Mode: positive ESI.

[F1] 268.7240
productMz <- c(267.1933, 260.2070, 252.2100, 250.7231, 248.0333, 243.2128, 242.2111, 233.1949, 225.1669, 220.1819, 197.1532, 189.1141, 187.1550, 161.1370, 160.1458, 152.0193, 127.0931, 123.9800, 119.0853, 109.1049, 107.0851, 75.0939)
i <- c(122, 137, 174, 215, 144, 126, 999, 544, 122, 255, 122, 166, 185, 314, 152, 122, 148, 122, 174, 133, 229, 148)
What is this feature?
Unknown. RT 3.6 min.

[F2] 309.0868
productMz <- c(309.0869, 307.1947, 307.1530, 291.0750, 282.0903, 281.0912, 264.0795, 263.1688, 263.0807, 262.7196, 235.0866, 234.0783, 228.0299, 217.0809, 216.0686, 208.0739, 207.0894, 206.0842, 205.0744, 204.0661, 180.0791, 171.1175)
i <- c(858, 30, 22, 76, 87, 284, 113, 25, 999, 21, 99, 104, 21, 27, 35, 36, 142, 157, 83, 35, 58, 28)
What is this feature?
Likely Flazin, O=C(O)c1cc2c([nH]c3ccccc32)c(-c2ccc(CO)o2)n1 (C17H12N2O4, [M+H]+). Class: Harmala alkaloids. RT 3.5 min.
Fragment ions: 180.0791 C13H10N+ loss of C4H3NO4; 205.0744 C14H9N2+ loss of C3H4O4; 234.0783 C15H10N2O+•; 235.0866 C15H11N2O+ loss of C2H2O3; 263.0807 C16H11N2O2+ loss of CH2O2; 281.0912 C16H13N2O3+ loss of CO; 291.0750 C17H11N2O3+ loss of H2O; 309.0869 C17H13N2O4+ precursor
Candidates for C17H12N2O4 [M+H]+, with the chance of each: Flazin, O=C(O)c1cc2c([nH]c3ccccc32)c(-c2ccc(CO)o2)n1: 80%; something else: 20%

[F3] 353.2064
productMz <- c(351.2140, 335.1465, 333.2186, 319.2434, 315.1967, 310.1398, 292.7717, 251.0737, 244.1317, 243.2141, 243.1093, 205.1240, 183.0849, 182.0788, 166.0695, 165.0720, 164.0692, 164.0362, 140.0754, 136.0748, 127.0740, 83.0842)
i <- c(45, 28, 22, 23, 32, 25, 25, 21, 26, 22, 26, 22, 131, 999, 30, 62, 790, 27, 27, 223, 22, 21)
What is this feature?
Best ion formula, uncertain: C18H29N2O5+. A better scan would help confirm this. Some main peaks are unassigned, so the spectrum may be mixed. RT 3.4 min.

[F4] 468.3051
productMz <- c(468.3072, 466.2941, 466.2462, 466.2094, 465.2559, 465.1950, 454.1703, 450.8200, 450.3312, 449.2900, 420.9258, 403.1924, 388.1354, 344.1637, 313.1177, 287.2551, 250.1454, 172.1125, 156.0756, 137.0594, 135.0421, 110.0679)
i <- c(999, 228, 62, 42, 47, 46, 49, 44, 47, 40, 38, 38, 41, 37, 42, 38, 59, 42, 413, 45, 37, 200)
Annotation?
Best ion formula, uncertain: C24H42N3O6+. A better scan would help confirm this. RT 3.3 min.

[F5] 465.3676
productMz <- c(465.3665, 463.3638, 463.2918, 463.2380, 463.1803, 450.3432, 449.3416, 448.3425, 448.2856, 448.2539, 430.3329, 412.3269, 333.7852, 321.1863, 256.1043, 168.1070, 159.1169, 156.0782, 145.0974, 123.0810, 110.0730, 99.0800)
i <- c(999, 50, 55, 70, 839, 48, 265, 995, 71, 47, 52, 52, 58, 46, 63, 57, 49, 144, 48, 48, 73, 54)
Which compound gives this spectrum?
C27H49N2O4+; most likely C27H48N2O4 as [M+H]+. No structure assigned. Class: Steroids and steroid derivatives. A better scan would help confirm this. RT 3.4 min.
Fragment ions: 99.0800 C6H11O+; 159.1169 C12H15+; 448.3425 C27H46NO4+ loss of NH3; 465.3665 C27H49N2O4+ precursor
Candidates for C27H48N2O4 [M+H]+, with the chance of each: CC(CCC(=O)NCCCN)C1CCC2C3C(O)C(O)C4CC(O)CCC4(C)C3CCC12C (in silico): 11%; CC(CCC(=O)NCCCN)C1C(O)CC2C3C(O)CC4CC(O)CCC4(C)C3CCC21C (in silico): 3%; something else: 86%

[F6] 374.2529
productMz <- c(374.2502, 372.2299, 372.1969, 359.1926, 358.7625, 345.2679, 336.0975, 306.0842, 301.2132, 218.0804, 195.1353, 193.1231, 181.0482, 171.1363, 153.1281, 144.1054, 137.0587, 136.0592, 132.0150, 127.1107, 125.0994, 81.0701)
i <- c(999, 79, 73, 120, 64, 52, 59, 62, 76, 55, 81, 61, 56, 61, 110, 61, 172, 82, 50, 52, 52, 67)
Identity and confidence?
Small ions: 81.0701 C6H9+. RT 3.3 min.

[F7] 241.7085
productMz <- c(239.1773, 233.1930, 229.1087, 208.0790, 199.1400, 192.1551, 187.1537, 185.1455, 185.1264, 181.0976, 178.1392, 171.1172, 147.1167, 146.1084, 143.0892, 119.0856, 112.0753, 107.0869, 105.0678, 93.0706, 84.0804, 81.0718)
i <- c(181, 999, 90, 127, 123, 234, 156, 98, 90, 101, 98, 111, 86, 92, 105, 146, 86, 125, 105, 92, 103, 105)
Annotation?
No annotation. RT 3.5 min.

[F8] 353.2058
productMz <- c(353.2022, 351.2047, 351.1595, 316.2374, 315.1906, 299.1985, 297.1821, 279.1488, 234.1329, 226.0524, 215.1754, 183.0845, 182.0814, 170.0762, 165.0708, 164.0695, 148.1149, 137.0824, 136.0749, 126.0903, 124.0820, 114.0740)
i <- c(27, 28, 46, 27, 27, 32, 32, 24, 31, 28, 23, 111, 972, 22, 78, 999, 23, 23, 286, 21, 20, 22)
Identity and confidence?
Best ion formula, uncertain: C18H29N2O5+. A better scan would help confirm this. RT 3.4 min.
Fragment ions: 136.0749 C8H10NO+; 164.0695 C9H10NO2+ loss of C9H19NO3; 353.2022 C18H29N2O5+ precursor
Candidates for C18H28N2O5 [M+H]+, with the chance of each: CC(C)(C)OC(=O)NC(C=CC(=O)OC1CCC1)CC1CCNC1=O: 10%; something else: 90%

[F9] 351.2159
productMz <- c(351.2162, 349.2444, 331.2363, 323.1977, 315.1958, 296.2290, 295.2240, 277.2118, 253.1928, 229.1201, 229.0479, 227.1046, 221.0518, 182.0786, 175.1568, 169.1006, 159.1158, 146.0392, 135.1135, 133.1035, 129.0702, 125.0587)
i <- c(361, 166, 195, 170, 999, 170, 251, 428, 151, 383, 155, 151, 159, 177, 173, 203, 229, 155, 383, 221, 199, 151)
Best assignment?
Best ion formula, uncertain: C20H31O5+. Some main peaks are unassigned, so the spectrum may be mixed. RT 3.3 min.

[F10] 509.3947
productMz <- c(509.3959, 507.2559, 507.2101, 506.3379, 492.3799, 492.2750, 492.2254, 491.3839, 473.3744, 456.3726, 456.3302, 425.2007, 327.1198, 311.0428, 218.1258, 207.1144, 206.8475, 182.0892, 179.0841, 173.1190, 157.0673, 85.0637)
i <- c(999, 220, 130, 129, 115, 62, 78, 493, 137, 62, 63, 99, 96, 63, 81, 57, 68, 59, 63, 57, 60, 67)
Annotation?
Mass differences fit H2O to 491.3839, 2 H2O to 473.3744. RT 3.4 min.

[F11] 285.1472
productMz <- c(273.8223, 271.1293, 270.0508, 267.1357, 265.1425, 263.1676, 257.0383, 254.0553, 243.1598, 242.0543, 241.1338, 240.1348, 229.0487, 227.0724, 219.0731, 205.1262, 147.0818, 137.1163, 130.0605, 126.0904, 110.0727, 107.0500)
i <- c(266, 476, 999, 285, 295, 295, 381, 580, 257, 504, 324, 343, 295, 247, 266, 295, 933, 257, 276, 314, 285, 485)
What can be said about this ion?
Composition C18H21O3+; not identified further. A better scan would help confirm this. RT 3.4 min.

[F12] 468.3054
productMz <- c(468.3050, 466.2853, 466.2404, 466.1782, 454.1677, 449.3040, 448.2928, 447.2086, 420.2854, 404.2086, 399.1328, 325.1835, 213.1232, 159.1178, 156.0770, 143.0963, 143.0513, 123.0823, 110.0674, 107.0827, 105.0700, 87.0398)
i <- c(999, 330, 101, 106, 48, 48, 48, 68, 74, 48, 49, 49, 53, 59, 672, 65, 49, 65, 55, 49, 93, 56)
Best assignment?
C24H42N3O6+; most likely C24H41N3O6 as [M+H]+. No structure assigned. A better scan would help confirm this. RT 3.3 min.
Fragment ions: 105.0700 C8H9+; 213.1232 C10H17N2O3+; 420.2854 C23H38N3O4+ loss of CH4O2; 468.3050 C24H42N3O6+ precursor

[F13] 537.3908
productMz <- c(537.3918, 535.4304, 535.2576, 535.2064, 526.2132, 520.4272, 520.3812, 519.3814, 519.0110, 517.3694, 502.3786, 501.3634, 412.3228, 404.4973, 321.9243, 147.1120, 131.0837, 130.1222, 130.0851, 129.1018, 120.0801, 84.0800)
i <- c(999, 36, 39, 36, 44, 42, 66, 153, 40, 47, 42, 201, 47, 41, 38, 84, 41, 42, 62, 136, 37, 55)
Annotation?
Mass differences fit H2O to 519.3814. Small ions: 147.1120 C6H15N2O2+, 130.1222 C7H16NO+, 129.1018 C6H13N2O+, 120.0801 C8H10N+, 84.0800 C5H10N+. Often a marker: 120.0801 (phenylalanine immonium), 84.0800 (lysine or pipecolate immonium); isomers are possible. RT 3.5 min.

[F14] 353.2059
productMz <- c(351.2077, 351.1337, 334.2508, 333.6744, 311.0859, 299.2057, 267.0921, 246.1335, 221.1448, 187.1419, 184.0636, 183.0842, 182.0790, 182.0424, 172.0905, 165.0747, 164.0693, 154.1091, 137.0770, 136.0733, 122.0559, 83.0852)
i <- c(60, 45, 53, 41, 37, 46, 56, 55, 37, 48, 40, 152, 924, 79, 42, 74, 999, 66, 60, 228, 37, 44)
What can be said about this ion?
Best ion formula, uncertain: C18H29N2O5+. A better scan would help confirm this. RT 3.5 min.
Fragment ions: 83.0852 C6H11+; 164.0693 C9H10NO2+ loss of C9H19NO3; 246.1335 C11H20NO5+ loss of C7H9N

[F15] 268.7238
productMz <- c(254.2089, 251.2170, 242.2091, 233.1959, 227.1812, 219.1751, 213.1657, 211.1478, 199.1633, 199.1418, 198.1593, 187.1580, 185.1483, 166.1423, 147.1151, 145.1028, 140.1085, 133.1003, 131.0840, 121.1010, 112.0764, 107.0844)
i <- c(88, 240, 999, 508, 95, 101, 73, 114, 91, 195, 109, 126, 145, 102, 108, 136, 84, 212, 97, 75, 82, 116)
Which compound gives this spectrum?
Not annotated. RT 3.5 min.

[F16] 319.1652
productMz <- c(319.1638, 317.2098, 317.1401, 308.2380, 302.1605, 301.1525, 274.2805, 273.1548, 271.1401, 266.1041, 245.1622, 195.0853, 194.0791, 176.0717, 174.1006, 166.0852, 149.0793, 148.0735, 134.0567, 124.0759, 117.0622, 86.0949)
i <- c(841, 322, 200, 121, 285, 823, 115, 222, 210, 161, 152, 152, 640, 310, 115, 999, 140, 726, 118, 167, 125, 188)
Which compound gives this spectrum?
C17H23N2O4+; most likely C17H22N2O4 as [M+H]+. No structure assigned. RT 3.3 min.

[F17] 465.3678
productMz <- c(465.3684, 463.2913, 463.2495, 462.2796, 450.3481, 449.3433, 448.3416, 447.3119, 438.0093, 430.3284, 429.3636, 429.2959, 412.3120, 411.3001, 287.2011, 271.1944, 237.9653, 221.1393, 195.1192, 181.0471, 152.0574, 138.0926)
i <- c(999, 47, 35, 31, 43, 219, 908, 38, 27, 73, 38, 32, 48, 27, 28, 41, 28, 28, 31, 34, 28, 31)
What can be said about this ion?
Best ion formula, uncertain: C27H49N2O4+. A better scan would help confirm this. RT 3.5 min.
Fragment ions: 430.3284 C27H44NO3+ loss of H2O + NH3; 448.3416 C27H46NO4+ loss of NH3; 465.3684 C27H49N2O4+ precursor

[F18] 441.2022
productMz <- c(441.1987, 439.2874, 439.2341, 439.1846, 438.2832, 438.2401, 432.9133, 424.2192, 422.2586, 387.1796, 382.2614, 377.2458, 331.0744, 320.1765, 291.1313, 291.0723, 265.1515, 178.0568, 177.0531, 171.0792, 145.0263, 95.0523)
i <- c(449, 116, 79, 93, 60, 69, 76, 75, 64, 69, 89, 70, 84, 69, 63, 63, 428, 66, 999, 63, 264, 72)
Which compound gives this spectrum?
[M+H]+ of C24H28N2O6; probably Diferuloyl putrescine, COc1cc(C=CC(=O)NCCCCNC(=O)C=Cc2ccc(O)c(OC)c2)ccc1O or a near isomer. Class: Cinnamic acids and derivatives. RT 3.4 min.
Fragment ions: 171.0792 C12H11O+; 177.0531 C10H9O3+; 291.1313 C15H19N2O4+ loss of C9H10O2; 387.1796 C22H27O6+ loss of C2H2N2; 441.1987 C24H29N2O6+ precursor
Candidates for C24H28N2O6 [M+H]+, with the chance of each: Diferuloyl putrescine, COc1cc(C=CC(=O)NCCCCNC(=O)C=Cc2ccc(O)c(OC)c2)ccc1O: 43%; COc1ccc(C=CC(=O)NCCCCNC(=O)C=Cc2ccc(OC)c(O)c2)cc1O: 8%; something else: 49%

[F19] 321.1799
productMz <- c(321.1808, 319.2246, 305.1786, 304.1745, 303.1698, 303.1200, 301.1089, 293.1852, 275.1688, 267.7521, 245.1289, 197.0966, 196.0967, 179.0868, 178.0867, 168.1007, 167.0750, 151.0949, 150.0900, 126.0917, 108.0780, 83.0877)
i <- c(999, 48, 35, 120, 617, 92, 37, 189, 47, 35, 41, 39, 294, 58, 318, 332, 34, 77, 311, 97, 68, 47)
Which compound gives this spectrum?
C17H25N2O4+; most likely C17H24N2O4 as [M+H]+. No structure assigned. RT 3.4 min.
Fragment ions: 126.0917 C7H12NO+ loss of C10H13NO3; 150.0900 C9H12NO+ loss of C8H13NO3; 168.1007 C9H14NO2+ loss of C8H11NO2; 196.0967 C10H14NO3+ loss of C7H11NO; 293.1852 C16H25N2O3+ loss of CO; 303.1698 C17H23N2O3+ loss of H2O; 321.1808 C17H25N2O4+ precursor

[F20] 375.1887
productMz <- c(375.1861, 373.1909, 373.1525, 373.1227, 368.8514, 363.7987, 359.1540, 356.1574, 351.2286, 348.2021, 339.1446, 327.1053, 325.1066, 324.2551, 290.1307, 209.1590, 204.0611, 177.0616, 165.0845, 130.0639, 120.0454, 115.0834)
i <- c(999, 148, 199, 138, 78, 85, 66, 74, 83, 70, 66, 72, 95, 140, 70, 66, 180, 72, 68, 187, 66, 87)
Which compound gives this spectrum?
Best ion formula, uncertain: C18H28N2NaO5+. Another ion of the same compound would help confirm this. RT 3.4 min.

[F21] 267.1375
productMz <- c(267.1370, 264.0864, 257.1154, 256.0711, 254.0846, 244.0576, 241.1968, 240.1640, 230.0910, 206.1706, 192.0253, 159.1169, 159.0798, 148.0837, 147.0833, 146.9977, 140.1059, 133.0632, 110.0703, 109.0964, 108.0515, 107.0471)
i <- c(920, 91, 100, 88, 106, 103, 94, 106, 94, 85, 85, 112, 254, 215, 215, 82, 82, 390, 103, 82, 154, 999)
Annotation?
Best ion formula, uncertain: C18H19O2+. Some main peaks are unassigned, so the spectrum may be mixed. RT 3.4 min.

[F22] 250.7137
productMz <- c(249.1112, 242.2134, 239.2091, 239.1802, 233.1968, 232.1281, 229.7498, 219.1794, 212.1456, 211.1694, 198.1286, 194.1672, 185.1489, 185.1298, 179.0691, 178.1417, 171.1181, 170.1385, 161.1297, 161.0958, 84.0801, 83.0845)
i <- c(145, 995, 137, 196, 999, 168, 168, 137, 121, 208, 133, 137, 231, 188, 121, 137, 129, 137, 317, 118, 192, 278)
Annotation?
No annotation. RT 3.6 min.

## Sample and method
Source: Mus musculus
MS platform: maXis
Study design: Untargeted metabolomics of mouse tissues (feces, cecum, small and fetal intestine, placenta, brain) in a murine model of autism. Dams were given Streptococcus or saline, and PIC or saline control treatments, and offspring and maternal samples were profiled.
Run details: treatment: Streptococcus with saline; material: feces
Study: CalTech murine model autism study
Accession: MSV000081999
